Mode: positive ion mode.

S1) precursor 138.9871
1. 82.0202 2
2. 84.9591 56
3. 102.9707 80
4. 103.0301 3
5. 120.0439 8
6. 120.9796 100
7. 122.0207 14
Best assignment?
Likely inorganic or metal-containing ion. This scan alone may not settle the call. (p = 0.56). RT = 3.8 min

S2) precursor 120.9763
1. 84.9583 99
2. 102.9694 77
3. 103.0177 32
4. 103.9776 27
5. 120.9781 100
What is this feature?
Likely inorganic or metal-containing ion. (p = 0.80). RT = 3.8 min

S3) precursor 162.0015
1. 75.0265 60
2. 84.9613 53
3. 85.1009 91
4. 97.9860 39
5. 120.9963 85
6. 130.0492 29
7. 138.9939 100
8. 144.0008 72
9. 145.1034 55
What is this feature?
Likely inorganic or metal-containing ion. This scan alone may not settle the call. (p = 0.53). RT = 3.9 min

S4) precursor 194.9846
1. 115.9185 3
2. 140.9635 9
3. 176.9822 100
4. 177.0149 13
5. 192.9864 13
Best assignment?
Likely inorganic or metal-containing ion. (p = 0.80). RT = 3.9 min

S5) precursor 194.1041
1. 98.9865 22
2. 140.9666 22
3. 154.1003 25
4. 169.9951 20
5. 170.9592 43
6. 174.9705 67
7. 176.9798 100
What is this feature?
Best ion formula, uncertain: C8H12N5O+. Some main peaks are unassigned, so the spectrum may be mixed. RT = 4.2 min

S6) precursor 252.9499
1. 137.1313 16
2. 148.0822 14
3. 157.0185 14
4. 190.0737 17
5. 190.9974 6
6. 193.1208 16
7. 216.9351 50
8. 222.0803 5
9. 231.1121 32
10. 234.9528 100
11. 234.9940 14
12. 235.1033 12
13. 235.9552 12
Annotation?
Likely inorganic or metal-containing ion. This scan alone may not settle the call. (p = 0.70). RT = 4.2 min

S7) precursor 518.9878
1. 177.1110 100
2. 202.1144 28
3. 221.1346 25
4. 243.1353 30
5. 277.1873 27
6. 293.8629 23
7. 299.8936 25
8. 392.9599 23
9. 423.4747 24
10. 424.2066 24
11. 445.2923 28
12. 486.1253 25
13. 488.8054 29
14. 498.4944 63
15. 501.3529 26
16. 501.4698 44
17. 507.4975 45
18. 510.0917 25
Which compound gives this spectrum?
No confident match or formula. RT = 4.3 min

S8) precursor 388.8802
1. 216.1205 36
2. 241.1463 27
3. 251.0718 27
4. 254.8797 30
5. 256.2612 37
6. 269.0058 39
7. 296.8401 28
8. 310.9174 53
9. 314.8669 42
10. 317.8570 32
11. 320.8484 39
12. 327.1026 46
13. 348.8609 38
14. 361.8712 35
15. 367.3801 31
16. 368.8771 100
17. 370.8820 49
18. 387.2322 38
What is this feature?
Neutral losses: HF to 368.8771, HCN to 361.8712. RT = 4.7 min

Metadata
Source: Homo sapiens
MS platform: maXis
Run details: method: C18 reverse phase, ESI positive, maXis; extract: ethanol-water 1:1; material: facial skin swab; clinical group: healthy
Title: Shiseido skin samples
Repository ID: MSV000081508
